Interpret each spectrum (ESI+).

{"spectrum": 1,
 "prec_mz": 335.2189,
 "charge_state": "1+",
 "peakList": [[81.070, 14, "C6H9+"], [93.070, 18, "C7H9+"], [95.085, 15, "C7H11+"], [105.070, 14, "C8H9+"], [107.085, 14, "C8H11+"], [109.101, 10, "C8H13+"], [119.085, 12, "C9H11+"], [121.101, 26], [133.101, 13, "C10H13+"], [137.060, 16, "C8H9O2+"], [147.116, 15, "C11H15+"], [153.088, 159, "C7H14NaO2+"], [161.132, 20, "C12H17+"], [205.120, 84, "C11H18NaO2+"], [275.203, 10], [277.158, 10], [291.195, 27], [335.219, 1000, "C18H32NaO4+ precursor"]]}
Likely formula C18H32O4 ([M+Na]+, ion C18H32NaO4+). Confidence 0.88. RT = 6.3 min.
Possible structures for C18H32O4 [M+Na]+ (probability): 11-heptanoyloxyundec-9-enoic acid, CCCCCCC(=O)OCC=CCCCCCCCC(=O)O, p=0.12; CCCCCCC(=O)OOC(=O)C1CC(C)CCC1C(C)C, p=0.04; Peniciginseng B, CCCCCC(O)C1CC=CC(CCCCCCC(=O)O)O1, p=0.03; other, p=0.81

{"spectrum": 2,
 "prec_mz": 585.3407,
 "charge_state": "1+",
 "peakList": [[67.054, 266, "C5H7+"], [81.070, 424, "C6H9+"], [93.070, 252, "C7H9+"], [95.085, 823, "C7H11+"], [109.065, 434, "C7H9O+"], [123.080, 336, "C8H11O+"], [134.045, 281], [137.060, 1000, "C8H9O2+"], [165.127, 268, "C11H17O+"], [181.049, 413, "C9H9O4+"], [291.195, 278, "C18H27O3+"], [292.198, 269], [293.210, 892, "C18H29O3+"], [294.214, 451], [319.226, 262, "C20H31O3+"], [399.252, 778, "C25H35O4+"], [409.236, 844, "C26H33O4+"], [427.247, 518, "C26H35O5+"]]}
Tentative composition C34H49O8+. Confidence 0.80. RT = 6.3 min.
Possible structures for C34H48O8 [M+H]+ (probability): CCC(C)C1OC2(CCC1C)CC1CC(CC=C(C)C(=O)C(C)C=CC=C3COC4C(O)C(C)=CC(C(=O)O1)C34O)O2, p=0.10; LL-F 28249beta, CC=C(C)C1OC2(CC3CC(CC=C(C)CC(C)C=CC=C4COC5C(O)C(C)=CC(C(=O)O3)C45O)O2)CC(O)C1C, p=0.07; CC=C(C)C1OC2(CC3CC(CC=C(C)CC(C)C=CC=C4COC5C(O)C(C)=CC(C(=O)O3)C45O)O2)C(O)CC1C, p=0.05; other, p=0.78

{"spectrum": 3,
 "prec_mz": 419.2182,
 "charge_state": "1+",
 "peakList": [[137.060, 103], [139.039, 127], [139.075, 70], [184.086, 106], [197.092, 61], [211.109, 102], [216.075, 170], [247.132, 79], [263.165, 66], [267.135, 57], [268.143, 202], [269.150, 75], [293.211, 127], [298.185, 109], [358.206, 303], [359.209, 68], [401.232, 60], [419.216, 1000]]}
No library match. Formula: undetermined. By mass alone: 139.039 C7H7O3+, 137.060 C8H9O2+. RT = 6.2 min

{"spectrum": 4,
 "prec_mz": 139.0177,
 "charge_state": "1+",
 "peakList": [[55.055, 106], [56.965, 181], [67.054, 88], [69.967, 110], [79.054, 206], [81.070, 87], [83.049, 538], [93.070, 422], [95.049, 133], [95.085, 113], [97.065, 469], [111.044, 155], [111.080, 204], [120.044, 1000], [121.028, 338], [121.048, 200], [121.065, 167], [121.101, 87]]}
Reads as calcium adduct ion (CaC4H7N2O+). This scan alone may not settle the call. Confidence 0.77. RT = 6.3 min

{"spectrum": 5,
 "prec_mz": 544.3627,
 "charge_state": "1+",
 "peakList": [[69.070, 106, "C5H9+"], [74.024, 132, "C2H4NO2+"], [88.039, 286, "C3H6NO2+"], [116.034, 193, "C4H6NO3+"], [134.045, 1000, "C4H8NO4+"], [405.203, 44]]}
Tentative composition C32H50NO6+. This scan alone may not settle the call. Confidence 0.81. RT = 6.3 min

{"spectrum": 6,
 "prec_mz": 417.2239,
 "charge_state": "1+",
 "peakList": [[58.065, 45], [119.085, 231, "C9H11+"], [120.089, 133], [134.096, 116], [143.081, 69], [297.182, 421, "C18H26NaO2+"], [298.185, 49], [357.203, 1000, "C20H30NaO4+"], [358.206, 141], [417.223, 642, "C22H34NaO6+ precursor"]]}
Likely formula C22H34O6 ([M+Na]+, ion C22H34NaO6+). Confidence 0.80. RT = 6.3 min

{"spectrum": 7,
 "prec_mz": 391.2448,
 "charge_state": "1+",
 "peakList": [[57.070, 67, "C4H9+"], [71.085, 83, "C5H11+"], [149.023, 537, "C8H5O3+"], [150.026, 25], [167.034, 61, "C8H7O4+"], [391.245, 1000, "C21H36NaO5+ precursor"]]}
Likely formula C21H36O5 ([M+Na]+, ion C21H36NaO5+). This scan alone may not settle the call. Confidence 0.89. RT = 6.3 min

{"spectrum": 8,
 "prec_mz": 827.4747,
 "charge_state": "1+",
 "peakList": [[96.018, 56], [113.021, 77, "C3H6NaO3+"], [127.036, 48, "C4H8NaO3+"], [157.047, 55, "C5H10NaO4+"], [158.055, 43], [169.047, 193, "C6H10NaO4+"], [185.041, 43, "C6H10NaO5+"], [186.049, 142], [201.037, 117, "C6H10NaO6+"], [203.052, 51, "C6H12NaO6+"], [300.117, 392], [301.125, 129, "C12H22NaO7+"], [399.198, 59, "C18H32NaO8+"], [451.266, 95, "C23H40NaO7+"], [549.339, 77, "C29H50NaO8+"], [649.426, 283, "C35H62NaO9+"], [650.430, 68], [827.474, 1000, "C41H72NaO15+ precursor"]]}
Likely formula C41H72O15 ([M+Na]+, ion C41H72NaO15+). Likely class: Prenol lipids. Confidence 0.84. RT = 6.3 min.
Possible structures for C41H72O15 [M+Na]+ (probability): CCC(C)CC(C)C=C(C)C(OC1OC(CO)C(O)C(O)C1O)C(C)C=C(C)C(O)C(C)C=C(C)C(O)C(C)C=C(C)C(=O)OC(C(O)CO)C(O)C(O)CO, p=0.04; CCC(C)CC(C)C=C(C)C(OC1OC(CO)C(O)C(O)C1O)C(C)C=C(C)C(O)C(C)C=C(C)C(O)C(C)C=C(C)C(=O)OC(CO)C(O)C(O)C(O)CO, p=0.04; CCC(C)CC(C)C=C(C)C(OC1OC(CO)C(O)C(O)C1O)C(C)C=C(C)C(O)C(C)C=C(C)C(O)C(C)C=C(C)C(=O)OCC(O)C(O)C(O)C(O)CO, p=0.04; other, p=0.88

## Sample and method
Source: Alternaria
Instrument: Q Exactive
This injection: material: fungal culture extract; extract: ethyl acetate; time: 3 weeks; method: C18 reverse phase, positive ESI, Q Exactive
Project: Chemical and Genetic Fungal Diversity
Repository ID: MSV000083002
